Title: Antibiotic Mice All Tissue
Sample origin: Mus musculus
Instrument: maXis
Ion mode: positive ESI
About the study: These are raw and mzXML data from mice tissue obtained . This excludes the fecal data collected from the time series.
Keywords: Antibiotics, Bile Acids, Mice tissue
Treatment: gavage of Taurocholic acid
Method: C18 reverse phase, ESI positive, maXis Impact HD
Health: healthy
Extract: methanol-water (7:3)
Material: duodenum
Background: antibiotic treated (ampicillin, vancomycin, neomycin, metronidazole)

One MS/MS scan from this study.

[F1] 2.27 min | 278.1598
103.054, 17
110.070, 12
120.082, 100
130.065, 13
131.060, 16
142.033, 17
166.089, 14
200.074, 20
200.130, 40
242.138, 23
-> Mass differences fit 2 H2O to 242.138. Small ions: 131.060 C8H7N2+. Formula: undetermined. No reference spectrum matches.
